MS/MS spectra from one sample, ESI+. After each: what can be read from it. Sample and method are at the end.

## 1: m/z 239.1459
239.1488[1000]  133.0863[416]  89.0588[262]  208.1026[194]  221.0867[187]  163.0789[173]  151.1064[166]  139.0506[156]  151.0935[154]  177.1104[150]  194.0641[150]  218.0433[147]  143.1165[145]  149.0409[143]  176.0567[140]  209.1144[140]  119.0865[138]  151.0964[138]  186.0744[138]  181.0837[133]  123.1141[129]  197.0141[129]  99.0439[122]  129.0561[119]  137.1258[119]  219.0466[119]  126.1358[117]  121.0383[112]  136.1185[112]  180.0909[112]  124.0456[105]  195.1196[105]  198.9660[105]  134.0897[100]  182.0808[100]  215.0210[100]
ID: Best ion formula, uncertain: C10H23O6+. A better scan would help confirm this. Much of the strong signal is not assigned to this ion. It comes off at 115 s.

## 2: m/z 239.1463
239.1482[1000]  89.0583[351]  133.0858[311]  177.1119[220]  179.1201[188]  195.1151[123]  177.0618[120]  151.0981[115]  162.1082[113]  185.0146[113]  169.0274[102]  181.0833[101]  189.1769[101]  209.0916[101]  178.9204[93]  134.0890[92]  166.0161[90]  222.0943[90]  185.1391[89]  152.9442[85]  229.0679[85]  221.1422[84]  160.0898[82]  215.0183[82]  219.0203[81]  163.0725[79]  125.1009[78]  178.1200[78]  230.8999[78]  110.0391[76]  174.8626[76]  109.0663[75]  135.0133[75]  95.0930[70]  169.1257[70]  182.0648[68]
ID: Best ion formula, uncertain: C10H23O6+. A better scan would help confirm this. It comes off at 118 s.

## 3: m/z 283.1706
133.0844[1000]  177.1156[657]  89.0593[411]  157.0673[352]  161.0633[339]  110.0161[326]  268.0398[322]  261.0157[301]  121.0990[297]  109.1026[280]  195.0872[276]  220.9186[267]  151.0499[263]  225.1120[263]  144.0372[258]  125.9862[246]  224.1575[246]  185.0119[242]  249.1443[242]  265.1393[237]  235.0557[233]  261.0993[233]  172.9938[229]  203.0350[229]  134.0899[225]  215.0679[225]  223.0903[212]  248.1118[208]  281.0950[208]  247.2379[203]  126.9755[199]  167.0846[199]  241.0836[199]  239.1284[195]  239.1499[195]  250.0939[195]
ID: Best ion formula, uncertain: C12H27O7+. A better scan would help confirm this. Much of the strong signal is not assigned to this ion. It comes off at 125 s.

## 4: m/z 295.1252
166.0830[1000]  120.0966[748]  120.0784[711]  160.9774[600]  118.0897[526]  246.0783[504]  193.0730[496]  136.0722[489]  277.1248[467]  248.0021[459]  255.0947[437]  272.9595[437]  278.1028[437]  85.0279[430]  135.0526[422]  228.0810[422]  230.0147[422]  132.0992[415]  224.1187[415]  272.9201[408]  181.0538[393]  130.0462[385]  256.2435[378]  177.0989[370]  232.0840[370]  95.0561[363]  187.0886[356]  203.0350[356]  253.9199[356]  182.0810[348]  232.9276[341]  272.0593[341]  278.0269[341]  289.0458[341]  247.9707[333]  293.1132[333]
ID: Neutral losses: C5H7NO3 to 166.0830. Best ion formula, uncertain: C14H19N2O5+. A better scan would help confirm this. It comes off at 125 s.

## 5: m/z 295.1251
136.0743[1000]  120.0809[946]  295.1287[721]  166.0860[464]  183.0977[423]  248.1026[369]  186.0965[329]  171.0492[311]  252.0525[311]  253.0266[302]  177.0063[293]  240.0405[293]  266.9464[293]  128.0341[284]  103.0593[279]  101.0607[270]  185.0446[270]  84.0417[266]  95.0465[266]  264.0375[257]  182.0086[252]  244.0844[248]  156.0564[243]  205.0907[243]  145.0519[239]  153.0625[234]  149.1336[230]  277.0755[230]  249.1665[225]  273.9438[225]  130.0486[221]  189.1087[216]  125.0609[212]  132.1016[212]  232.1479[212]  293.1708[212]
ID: Neutral losses: C5H7NO3 to 166.0860. [M+H]+ of C14H18N2O5; best candidate, uncertain: Glutamylphenylalanine, NC(CCC(=O)NC(Cc1ccccc1)C(=O)O)C(=O)O. A better scan would help confirm this. (p = 0.51). It comes off at 126 s.
Chance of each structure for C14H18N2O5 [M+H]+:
- Glutamylphenylalanine, NC(CCC(=O)NC(Cc1ccccc1)C(=O)O)C(=O)O: 51%
- none of these: 49%

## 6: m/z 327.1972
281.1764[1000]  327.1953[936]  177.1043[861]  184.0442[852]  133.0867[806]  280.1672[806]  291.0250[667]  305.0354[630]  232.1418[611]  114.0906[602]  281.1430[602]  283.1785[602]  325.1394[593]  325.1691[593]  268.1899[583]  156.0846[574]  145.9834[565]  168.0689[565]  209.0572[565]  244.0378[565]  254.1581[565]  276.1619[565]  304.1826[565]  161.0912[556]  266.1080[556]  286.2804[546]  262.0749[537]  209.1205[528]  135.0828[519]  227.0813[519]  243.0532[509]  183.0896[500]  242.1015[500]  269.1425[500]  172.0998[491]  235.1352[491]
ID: Best ion formula, uncertain: C14H31O8+. A better scan would help confirm this. Much of the strong signal is not assigned to this ion. It comes off at 128 s.

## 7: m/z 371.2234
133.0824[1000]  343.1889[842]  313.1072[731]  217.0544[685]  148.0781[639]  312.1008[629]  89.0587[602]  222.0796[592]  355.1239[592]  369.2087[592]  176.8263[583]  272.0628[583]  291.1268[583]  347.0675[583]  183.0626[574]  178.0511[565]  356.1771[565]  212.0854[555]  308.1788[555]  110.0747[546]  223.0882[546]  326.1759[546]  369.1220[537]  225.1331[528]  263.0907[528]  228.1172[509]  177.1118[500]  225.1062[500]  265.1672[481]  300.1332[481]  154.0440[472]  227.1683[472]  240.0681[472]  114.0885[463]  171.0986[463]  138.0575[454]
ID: Best ion formula, uncertain: C16H35O9+. A better scan would help confirm this. Much of the strong signal is not assigned to this ion. It comes off at 129 s.

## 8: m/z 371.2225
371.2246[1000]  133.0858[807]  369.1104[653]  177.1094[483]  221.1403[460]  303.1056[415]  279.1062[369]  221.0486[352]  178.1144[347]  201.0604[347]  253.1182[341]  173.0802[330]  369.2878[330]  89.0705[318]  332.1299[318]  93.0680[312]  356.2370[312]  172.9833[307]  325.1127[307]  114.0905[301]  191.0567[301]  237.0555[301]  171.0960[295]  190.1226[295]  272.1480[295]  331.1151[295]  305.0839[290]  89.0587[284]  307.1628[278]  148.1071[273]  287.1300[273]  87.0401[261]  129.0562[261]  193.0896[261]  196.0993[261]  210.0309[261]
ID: Best ion formula, uncertain: C16H35O9+. A better scan would help confirm this. Much of the strong signal is not assigned to this ion. It comes off at 131 s.

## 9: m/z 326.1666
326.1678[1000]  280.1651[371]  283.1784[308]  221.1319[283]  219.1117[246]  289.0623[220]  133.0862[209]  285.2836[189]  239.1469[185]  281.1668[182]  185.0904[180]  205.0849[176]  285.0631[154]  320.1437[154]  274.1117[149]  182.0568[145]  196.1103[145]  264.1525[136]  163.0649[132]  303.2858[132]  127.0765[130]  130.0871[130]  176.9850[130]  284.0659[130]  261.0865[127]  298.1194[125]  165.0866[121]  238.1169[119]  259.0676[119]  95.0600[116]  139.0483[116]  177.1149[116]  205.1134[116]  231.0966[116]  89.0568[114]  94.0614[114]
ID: Neutral losses: CH2O2 to 280.1651. Best ion formula, uncertain: C15H24N3O5+. This spectrum alone may not be enough to confirm it. It comes off at 131 s.

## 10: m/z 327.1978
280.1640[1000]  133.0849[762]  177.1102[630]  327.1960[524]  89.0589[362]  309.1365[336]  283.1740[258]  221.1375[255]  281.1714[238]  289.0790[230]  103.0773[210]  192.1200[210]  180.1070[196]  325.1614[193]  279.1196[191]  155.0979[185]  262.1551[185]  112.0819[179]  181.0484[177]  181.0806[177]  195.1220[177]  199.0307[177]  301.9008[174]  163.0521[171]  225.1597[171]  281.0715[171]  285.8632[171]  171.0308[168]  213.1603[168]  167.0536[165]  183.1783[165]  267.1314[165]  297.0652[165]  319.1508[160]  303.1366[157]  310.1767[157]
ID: Best ion formula, uncertain: C14H31O8+. A better scan would help confirm this. Much of the strong signal is not assigned to this ion. It comes off at 133 s.

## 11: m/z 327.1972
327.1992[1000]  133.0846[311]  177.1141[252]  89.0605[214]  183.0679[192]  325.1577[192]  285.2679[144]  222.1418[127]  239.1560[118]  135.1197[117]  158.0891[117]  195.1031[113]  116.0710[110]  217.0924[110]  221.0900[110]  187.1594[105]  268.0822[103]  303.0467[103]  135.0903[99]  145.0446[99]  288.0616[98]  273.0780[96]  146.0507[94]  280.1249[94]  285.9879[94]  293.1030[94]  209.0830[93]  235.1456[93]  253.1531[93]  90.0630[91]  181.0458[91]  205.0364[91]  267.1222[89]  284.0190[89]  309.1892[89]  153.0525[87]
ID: Neutral losses: H2O to 309.1892. Best ion formula, uncertain: C14H31O8+. A better scan would help confirm this. It comes off at 137 s.

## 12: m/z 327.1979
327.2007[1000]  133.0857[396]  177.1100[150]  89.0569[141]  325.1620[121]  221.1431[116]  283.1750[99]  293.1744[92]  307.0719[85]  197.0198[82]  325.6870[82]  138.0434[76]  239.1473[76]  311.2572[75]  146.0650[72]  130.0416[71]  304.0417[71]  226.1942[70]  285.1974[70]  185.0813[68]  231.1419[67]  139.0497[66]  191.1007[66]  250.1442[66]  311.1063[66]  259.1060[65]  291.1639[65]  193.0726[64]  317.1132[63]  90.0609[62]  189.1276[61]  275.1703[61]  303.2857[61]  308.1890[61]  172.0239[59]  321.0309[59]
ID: Best ion formula, uncertain: C14H31O8+. A better scan would help confirm this. It comes off at 138 s.

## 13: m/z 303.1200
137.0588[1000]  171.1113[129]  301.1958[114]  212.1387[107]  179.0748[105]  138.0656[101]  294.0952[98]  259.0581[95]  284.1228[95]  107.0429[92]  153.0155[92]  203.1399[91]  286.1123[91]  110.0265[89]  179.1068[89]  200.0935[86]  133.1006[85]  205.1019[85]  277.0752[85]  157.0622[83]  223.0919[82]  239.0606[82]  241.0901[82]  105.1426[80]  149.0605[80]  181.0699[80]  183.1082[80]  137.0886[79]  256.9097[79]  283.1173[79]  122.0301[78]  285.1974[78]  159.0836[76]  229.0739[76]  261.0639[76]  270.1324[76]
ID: Best ion formula, uncertain: C17H19O5+. A better scan would help confirm this. (p = 0.82). It comes off at 139 s.

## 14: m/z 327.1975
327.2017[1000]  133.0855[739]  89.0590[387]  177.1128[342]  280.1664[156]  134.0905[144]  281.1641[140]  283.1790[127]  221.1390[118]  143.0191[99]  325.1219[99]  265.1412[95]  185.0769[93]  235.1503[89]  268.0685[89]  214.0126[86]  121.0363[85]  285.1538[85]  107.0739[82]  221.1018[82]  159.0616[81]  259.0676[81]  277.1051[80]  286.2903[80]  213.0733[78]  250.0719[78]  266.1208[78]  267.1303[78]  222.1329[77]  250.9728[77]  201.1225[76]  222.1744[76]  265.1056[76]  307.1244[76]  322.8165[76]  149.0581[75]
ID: Neutral losses: C3H6 to 285.1538. Best ion formula, uncertain: C14H31O8+. A better scan would help confirm this. It comes off at 139 s.

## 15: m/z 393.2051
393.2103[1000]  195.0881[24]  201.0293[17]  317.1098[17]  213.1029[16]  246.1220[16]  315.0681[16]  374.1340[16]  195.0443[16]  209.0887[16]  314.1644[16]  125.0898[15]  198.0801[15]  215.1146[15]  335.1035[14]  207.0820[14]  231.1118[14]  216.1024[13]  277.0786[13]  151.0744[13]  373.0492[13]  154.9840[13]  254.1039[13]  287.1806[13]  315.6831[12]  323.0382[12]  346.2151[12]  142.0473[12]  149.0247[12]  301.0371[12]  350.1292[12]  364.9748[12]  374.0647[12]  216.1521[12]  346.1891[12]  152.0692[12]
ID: Best ion formula, uncertain: C16H34NaO9+. This ion alone may not settle the call. It comes off at 140 s.

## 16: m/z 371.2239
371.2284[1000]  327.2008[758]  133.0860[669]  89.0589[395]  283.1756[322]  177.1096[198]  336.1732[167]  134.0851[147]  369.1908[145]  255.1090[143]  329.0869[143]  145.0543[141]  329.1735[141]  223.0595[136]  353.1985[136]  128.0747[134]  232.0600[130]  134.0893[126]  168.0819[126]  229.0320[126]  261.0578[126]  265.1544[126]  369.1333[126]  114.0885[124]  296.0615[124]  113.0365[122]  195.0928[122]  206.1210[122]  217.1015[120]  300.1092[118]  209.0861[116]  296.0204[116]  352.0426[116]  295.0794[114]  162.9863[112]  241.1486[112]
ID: Best ion formula, uncertain: C16H35O9+. A better scan would help confirm this. It comes off at 141 s.

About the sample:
Sample origin: Homo sapiens
Mass spectrometer: maXis
Method: maXis Impact, ESI positive
Extract: ethanol-water (1:1)
Time: 4 months after first collection (Time2)
Material: hand skin swab
Study: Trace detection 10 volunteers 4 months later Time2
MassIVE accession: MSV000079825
